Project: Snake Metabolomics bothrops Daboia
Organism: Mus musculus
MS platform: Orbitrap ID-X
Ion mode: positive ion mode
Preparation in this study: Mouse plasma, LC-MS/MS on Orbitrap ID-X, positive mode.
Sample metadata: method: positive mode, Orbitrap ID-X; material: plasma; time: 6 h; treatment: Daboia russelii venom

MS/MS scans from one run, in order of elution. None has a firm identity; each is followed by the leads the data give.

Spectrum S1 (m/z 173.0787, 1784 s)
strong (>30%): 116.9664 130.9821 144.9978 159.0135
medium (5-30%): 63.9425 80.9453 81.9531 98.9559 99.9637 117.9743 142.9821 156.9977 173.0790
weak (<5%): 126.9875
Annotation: Best ion formula, uncertain: C6H14NaO4+. Some main peaks are unassigned, so the spectrum may be mixed.

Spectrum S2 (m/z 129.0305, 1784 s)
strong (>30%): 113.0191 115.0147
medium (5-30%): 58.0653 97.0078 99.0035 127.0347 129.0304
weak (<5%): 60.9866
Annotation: Probably not a sample metabolite as such: magnesium adduct ion, MgC6H5N2+. Estimated probability 0.94.

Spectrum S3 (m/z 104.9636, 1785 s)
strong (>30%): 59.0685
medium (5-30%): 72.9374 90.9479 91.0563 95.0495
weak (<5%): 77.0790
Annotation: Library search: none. No confident formula. Mass differences fit CH4O to 72.9374.

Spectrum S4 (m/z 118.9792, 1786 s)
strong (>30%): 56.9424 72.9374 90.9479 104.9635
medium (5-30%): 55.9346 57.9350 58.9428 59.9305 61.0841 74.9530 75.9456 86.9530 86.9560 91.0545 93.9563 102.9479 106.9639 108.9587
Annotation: Likely inorganic or metal-containing ion. Estimated probability 0.80.

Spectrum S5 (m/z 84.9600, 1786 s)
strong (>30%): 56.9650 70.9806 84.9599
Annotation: Probably not a sample metabolite as such: calcium adduct ion, CaCHO2+. Estimated probability 0.93.

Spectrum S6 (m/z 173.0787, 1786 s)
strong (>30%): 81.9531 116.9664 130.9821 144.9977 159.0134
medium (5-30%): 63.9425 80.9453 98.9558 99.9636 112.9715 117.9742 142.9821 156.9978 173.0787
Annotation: Best ion formula, uncertain: C6H14NaO4+. Some main peaks are unassigned, so the spectrum may be mixed.

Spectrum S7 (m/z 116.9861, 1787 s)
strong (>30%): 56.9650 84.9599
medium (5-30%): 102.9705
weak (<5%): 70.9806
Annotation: Likely inorganic or metal-containing ion. Estimated probability 0.80.

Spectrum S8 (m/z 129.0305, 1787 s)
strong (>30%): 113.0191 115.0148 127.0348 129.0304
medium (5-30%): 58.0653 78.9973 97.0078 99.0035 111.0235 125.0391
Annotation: Probably not a sample metabolite as such: magnesium adduct ion, MgC6H5N2+. Estimated probability 0.94.

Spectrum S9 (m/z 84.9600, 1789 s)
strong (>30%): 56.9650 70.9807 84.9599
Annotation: Probably not a sample metabolite as such: calcium adduct ion, CaCHO2+. Estimated probability 0.93.

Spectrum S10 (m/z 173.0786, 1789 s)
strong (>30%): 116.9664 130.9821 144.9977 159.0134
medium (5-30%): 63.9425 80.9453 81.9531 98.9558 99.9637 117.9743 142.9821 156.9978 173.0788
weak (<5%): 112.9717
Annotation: Best ion formula, uncertain: C6H14NaO4+. Some main peaks are unassigned, so the spectrum may be mixed.

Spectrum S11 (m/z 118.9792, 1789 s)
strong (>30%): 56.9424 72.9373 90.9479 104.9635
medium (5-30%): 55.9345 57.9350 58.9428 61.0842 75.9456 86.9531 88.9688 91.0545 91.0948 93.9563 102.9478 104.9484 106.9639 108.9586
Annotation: Likely inorganic or metal-containing ion. Estimated probability 0.80.

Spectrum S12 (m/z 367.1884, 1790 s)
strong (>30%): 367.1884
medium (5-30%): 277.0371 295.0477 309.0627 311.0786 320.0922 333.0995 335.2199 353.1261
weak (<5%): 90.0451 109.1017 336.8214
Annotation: Best ion formula, uncertain: C21H28NaO4+. Another ion of the same compound would help confirm this.

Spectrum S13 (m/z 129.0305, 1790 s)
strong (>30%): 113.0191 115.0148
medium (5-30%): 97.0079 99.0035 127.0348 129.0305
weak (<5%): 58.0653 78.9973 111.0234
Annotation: Probably not a sample metabolite as such: magnesium adduct ion, MgC6H5N2+. Estimated probability 0.94.

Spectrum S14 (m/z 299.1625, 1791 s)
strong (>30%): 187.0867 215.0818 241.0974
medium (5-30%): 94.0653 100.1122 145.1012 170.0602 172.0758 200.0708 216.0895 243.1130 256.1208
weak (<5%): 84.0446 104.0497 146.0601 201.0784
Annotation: Best ion formula, uncertain: C17H24NaO3+. Another ion of the same compound would help confirm this.

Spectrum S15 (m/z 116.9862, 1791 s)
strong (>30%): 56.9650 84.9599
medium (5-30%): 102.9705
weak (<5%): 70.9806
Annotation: Likely inorganic or metal-containing ion. Estimated probability 0.80.

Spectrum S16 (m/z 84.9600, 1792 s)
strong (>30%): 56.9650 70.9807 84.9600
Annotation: Probably not a sample metabolite as such: calcium adduct ion, CaCHO2+. Estimated probability 0.93.

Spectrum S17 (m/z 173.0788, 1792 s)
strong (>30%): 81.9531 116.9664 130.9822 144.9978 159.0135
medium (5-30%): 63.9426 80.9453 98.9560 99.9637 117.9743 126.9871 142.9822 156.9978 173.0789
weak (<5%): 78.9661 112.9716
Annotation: Best ion formula, uncertain: C6H14NaO4+. Some main peaks are unassigned, so the spectrum may be mixed.

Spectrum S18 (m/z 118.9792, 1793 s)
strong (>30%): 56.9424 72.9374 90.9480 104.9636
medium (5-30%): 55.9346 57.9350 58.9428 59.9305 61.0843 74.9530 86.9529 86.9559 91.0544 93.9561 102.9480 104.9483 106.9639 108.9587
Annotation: Likely inorganic or metal-containing ion. Estimated probability 0.80.

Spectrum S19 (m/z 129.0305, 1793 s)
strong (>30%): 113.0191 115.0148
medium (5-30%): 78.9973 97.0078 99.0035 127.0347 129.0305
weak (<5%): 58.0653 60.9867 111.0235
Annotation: Probably not a sample metabolite as such: magnesium adduct ion, MgC6H5N2+. Estimated probability 0.94.

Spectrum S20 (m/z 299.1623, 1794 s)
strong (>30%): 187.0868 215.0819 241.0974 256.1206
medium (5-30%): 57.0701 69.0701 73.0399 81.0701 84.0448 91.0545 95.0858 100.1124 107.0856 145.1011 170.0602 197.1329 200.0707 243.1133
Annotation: Ion formula C17H24NaO3+; adduct and structure open. Another ion of the same compound would help confirm this. Some main peaks are unassigned, so the spectrum may be mixed.

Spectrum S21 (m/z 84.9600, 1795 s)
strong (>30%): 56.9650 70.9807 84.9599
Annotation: Probably not a sample metabolite as such: calcium adduct ion, CaCHO2+. Estimated probability 0.93.

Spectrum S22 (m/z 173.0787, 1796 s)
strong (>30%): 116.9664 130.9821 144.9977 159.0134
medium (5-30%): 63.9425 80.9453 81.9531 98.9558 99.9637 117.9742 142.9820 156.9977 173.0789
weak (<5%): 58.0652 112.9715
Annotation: Best ion formula, uncertain: C6H14NaO4+. Some main peaks are unassigned, so the spectrum may be mixed.

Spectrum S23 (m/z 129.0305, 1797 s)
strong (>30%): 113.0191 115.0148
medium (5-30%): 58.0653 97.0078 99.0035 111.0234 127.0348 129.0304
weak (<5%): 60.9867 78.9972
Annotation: Probably not a sample metabolite as such: magnesium adduct ion, MgC6H5N2+. Estimated probability 0.94.

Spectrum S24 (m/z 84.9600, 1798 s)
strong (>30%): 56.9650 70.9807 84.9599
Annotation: Probably not a sample metabolite as such: calcium adduct ion, CaCHO2+. Estimated probability 0.93.

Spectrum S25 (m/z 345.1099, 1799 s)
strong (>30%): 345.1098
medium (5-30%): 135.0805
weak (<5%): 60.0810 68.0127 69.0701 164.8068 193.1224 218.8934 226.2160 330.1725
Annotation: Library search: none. No confident formula.
